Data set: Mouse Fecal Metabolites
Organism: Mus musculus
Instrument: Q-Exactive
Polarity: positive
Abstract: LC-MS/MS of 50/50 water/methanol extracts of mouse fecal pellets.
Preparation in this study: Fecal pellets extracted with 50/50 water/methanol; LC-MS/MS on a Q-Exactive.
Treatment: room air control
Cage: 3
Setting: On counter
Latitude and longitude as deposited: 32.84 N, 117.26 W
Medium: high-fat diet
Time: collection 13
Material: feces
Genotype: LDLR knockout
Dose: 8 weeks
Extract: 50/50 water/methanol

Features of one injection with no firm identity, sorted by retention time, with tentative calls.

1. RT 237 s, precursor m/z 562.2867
75.0265 (100, C3H7S+), 81.0700 (6, C6H9+), 92.0528 (28, C3H10NS+), 95.0855 (6, C7H11+), 107.0855 (6, C8H11+), 116.0708 (7, C5H10NO2+), 145.1012 (6, C11H13+), 147.1171 (5, C11H15+), 159.1167 (9, C12H15+), 174.0949 (14, C8H16NOS+), 199.1485 (8, C15H19+), 209.1328 (10, C16H17+), 213.1639 (12, C16H21+), 227.1434 (9, C16H19O+), 227.1788 (7, C17H23+), 241.1945 (5, C18H25+), 319.2419 (16, C24H31+), 337.2523 (27, C24H33O+), 338.2551 (6), 411.2907 (6, C24H43O3S+), 413.3053 (18, C24H45O3S+), 428.2986 (66), 429.3008 (60, C24H45O4S+), 430.3029 (18), 431.3150 (11), 446.3087 (15, C23H44NO7+), 482.3474 (20, C27H48NO6+ (OS2 lost)), 483.3504 (7)
Annotation: Ion formula probably C27H48NO7S2+. A better scan would help confirm this.
Ranked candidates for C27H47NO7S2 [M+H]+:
CSCCNC(=O)CCC(C)C1CCC2C3C(O)CC4CC(OS(=O)(=O)O)CCC4(C)C3CC(O)C12C (in silico), p=0.08
CSCCNC(=O)CCC(C)C1CCC2C3C(OS(=O)(=O)O)CC4CC(O)CCC4(C)C3CC(O)C12C (in silico), p=0.03
none of these, p=0.89

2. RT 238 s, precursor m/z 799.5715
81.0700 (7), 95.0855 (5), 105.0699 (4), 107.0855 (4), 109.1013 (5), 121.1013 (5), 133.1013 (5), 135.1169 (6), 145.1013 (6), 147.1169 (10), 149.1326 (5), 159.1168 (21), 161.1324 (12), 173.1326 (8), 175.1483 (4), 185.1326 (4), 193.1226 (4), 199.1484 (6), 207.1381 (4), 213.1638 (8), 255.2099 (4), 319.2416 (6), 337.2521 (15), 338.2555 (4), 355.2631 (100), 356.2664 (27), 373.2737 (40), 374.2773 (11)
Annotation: Low-mass fragments fit 173.1326 C13H17+, 161.1324 C12H17+, 159.1168 C12H15+, 149.1326 C11H17+, 147.1169 C11H15+, 145.1013 C11H13+, 135.1169 C10H15+, 133.1013 C10H13+, 95.0855 C7H11+, 81.0700 C6H9+. Formula: undetermined. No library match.

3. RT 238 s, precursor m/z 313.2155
81.0700 (21, C6H9+), 85.0285 (31, C4H5O2+), 95.0855 (25, C7H11+), 107.0856 (12, C8H11+), 109.1013 (14, C8H13+), 114.1279 (30), 119.0857 (77, C9H11+), 121.1013 (12, C9H13+), 128.1435 (43), 131.0858 (15, C10H11+), 133.1014 (77, C10H13+), 145.1013 (40, C11H13+), 157.1012 (57, C12H13+), 159.1169 (39, C12H15+), 171.1168 (86, C13H15+), 173.1326 (21, C13H17+), 183.1169 (14, C14H15+), 185.1327 (30, C14H17+), 186.1492 (13), 195.1173 (15, C15H15+), 199.1483 (27, C15H19+), 211.1482 (16, C16H19+), 213.1638 (12, C16H21+), 234.1490 (18), 251.1791 (32, C19H23+ (C2H6O2 lost)), 269.1896 (43, C19H25O+ (C2H4O lost)), 297.1843 (68, C20H25O2+ (CH4 lost)), 313.2151 (100, C21H29O2+ precursor)
Annotation: Ion formula probably C21H29O2+.

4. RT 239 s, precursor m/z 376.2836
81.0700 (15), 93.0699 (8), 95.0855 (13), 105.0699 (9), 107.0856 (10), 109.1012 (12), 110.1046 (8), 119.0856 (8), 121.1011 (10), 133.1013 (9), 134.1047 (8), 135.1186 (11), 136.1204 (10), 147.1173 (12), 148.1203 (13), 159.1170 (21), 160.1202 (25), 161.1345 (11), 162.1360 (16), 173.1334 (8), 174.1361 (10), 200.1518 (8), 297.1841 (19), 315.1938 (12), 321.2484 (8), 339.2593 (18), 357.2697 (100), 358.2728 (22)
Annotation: Ion formula probably C23H38NO3+.

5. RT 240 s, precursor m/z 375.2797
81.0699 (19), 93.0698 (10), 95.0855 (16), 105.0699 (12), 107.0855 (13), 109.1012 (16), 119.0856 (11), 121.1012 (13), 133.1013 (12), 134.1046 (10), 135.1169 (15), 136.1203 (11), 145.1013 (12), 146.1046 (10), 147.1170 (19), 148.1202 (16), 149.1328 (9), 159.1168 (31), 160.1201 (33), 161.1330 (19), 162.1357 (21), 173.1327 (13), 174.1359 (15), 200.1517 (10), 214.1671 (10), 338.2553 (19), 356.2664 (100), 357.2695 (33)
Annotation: Low-mass fragments fit 173.1327 C13H17+, 161.1330 C12H17+, 159.1168 C12H15+, 149.1328 C11H17+, 147.1170 C11H15+, 145.1013 C11H13+, 135.1169 C10H15+, 133.1013 C10H13+, 121.1012 C9H13+, 119.0856 C9H11+, 109.1012 C8H13+, 107.0855 C8H11+, 105.0699 C8H9+, 95.0855 C7H11+, 93.0698 C7H9+, 81.0699 C6H9+. Formula: undetermined. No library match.

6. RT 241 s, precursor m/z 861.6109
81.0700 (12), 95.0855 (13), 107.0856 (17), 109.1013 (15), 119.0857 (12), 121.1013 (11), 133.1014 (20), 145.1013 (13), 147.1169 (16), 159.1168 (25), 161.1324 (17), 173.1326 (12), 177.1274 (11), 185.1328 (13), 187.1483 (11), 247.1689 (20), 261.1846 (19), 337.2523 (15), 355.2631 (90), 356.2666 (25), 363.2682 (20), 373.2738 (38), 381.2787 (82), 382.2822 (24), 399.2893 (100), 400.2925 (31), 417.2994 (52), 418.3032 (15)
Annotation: Low-mass fragments fit 173.1326 C13H17+, 161.1324 C12H17+, 159.1168 C12H15+, 147.1169 C11H15+, 145.1013 C11H13+, 133.1014 C10H13+, 121.1013 C9H13+, 119.0857 C9H11+, 109.1013 C8H13+, 107.0856 C8H11+, 95.0855 C7H11+, 81.0700 C6H9+. Formula: undetermined. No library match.

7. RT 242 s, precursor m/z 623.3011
124.0759 (7, C7H10NO+), 148.0759 (100, C9H10NO+), 149.0820 (8), 150.0915 (20, C9H12NO+), 164.0551 (23, C5H10NO5+), 165.0609 (14), 166.0713 (17, C5H12NO5+), 166.0887 (59), 180.0482 (9), 208.0429 (20), 208.0971 (10, C11H14NO3+), 273.1593 (50, C16H21N2O2+), 275.1795 (13, C21H23+), 289.1416 (34), 291.1700 (31, C16H23N2O3+), 299.1385 (18, C17H19N2O3+), 301.1002 (31, C24H13+), 301.1533 (26, C17H21N2O3+), 302.1029 (7), 333.1263 (17, C25H17O+), 374.1297 (21), 375.1365 (15, C22H19N2O4+), 464.2272 (8, C24H34NO8+), 468.2130 (20, C25H30N3O6+), 469.2164 (8), 498.2076 (19, C25H30N4O7+•), 500.2237 (9), 623.3000 (7)
Annotation: Ion formula probably C33H43N4O8+.

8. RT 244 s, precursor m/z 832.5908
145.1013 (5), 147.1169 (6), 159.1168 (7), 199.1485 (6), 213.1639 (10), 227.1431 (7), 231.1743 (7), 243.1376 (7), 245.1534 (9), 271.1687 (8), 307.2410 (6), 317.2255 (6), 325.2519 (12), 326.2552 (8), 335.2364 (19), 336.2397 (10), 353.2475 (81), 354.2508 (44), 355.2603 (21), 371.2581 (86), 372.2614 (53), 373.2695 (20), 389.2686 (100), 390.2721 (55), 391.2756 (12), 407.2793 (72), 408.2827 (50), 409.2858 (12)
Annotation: Low-mass fragments fit 159.1168 C12H15+, 147.1169 C11H15+, 145.1013 C11H13+. Formula: undetermined. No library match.
